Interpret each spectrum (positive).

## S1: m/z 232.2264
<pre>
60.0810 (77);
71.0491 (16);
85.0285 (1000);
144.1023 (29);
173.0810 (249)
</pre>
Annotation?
Formula candidates: C13H30NO2+, score 0.10. Fragments with one fitting formula: 60.0810 C3H10N+. The spectrum may be mixed. RT = 3.8 min CE 32.

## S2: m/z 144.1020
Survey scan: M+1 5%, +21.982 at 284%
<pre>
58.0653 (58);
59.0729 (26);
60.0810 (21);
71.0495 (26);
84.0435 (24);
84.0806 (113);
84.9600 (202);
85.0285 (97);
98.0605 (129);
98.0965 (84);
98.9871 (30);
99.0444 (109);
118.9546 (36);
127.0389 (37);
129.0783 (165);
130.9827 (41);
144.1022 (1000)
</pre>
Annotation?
Ion formula C7H14NO2+; adduct and structure open. Estimated probability 0.96. RT = 3.8 min CE 32.
Peak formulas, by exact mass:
- 58.0653 C3H8N+ (loss of C4H6O2)
- 60.0810 C3H10N+ (loss of C4H4O2)
- 71.0495 C4H7O+ (loss of C3H7NO)
- 84.0435 C4H6NO+ (loss of C3H8O)
- 84.0806 C5H10N+ (loss of C2H4O2)
- 85.0285 C4H5O2+ (loss of C3H9N)
- 98.0605 C5H8NO+ (loss of C2H6O)
- 98.0965 C6H12N+ (loss of CH2O2)
- 99.0444 C5H7O2+ (loss of C2H7N)
- 144.1022 C7H14NO2+ precursor

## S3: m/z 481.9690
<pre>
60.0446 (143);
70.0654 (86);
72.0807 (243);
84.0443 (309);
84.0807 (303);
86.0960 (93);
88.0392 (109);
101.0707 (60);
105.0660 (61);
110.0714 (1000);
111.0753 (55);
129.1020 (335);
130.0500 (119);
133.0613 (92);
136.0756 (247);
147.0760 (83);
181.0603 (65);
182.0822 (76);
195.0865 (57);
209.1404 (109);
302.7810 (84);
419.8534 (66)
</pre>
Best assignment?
Fragments with one fitting formula: 147.0760 C5H11N2O3+, 136.0756 C8H10NO+, 130.0500 C5H8NO3+, 129.1020 C6H13N2O+, 110.0714 C5H8N3+, 105.0660 C3H9N2O2+, 101.0707 C4H9N2O+, 88.0392 C3H6NO2+, 86.0960 C5H12N+, 84.0807 C5H10N+, 84.0443 C4H6NO+, 72.0807 C4H10N+, 70.0654 C4H8N+, 60.0446 C2H6NO+. Possible markers: 136.0756 (tyrosine immonium), 110.0714 (histidine immonium), 84.0807 (lysine or pipecolate immonium). RT = 3.8 min CE 32.

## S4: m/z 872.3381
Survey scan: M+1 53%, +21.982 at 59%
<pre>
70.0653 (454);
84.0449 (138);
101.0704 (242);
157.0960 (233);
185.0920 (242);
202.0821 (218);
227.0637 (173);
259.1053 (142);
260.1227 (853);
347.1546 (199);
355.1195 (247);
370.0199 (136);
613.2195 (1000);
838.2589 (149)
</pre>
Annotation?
Fragments with one fitting formula: 101.0704 C4H9N2O+, 84.0449 C4H6NO+, 70.0653 C4H8N+. Possible markers: 70.0653 (proline immonium). RT = 3.8 min CE 32.

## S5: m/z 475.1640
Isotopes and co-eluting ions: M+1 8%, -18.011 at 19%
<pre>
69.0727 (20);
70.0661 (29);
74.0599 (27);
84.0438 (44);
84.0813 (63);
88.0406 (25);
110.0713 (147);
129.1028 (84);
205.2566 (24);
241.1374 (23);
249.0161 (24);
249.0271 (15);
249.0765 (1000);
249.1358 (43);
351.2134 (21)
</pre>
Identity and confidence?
Formula candidates: C16H28N4NaO11+, score 0.21. Fragments with one fitting formula: 129.1028 C6H13N2O+, 110.0713 C5H8N3+, 84.0813 C5H10N+. RT = 3.8 min CE 32.

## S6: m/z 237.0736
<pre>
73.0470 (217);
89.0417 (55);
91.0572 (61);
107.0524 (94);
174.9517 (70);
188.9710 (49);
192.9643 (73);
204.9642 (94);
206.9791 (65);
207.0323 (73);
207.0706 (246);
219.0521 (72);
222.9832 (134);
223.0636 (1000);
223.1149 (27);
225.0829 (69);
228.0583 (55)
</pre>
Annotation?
Reads as siloxane background ion. Estimated probability 0.95. The spectrum may be mixed. RT = 3.8 min CE 32.

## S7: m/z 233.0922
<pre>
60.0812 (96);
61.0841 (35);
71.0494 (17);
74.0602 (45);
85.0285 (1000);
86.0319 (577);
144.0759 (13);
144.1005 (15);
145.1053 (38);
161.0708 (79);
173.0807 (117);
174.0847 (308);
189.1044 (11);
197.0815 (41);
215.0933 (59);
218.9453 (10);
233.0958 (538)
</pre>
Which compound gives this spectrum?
Ion formula probably C12H13N2O3+. The spectrum may be mixed. RT = 3.8 min CE 32.

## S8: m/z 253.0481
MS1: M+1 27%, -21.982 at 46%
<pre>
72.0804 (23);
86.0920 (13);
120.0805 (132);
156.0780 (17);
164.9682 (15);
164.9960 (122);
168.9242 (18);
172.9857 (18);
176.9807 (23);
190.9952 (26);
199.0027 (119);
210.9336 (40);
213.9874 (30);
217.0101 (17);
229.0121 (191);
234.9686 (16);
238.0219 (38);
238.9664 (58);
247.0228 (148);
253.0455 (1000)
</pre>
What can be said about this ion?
Fragments with one fitting formula: 120.0805 C8H10N+, 72.0804 C4H10N+. Possible markers: 120.0805 (phenylalanine immonium). RT = 3.8 min CE 32.

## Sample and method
Mass spectrometer: Thermo Q Exactive HF-X Orbitrap
This injection: run type: pooled QC; material: Seminal plasma; chromatography: Reversed phase; Acquity UPLC HSS T3 C18 (100 x 2.1mm, 1.8um)
Dataset: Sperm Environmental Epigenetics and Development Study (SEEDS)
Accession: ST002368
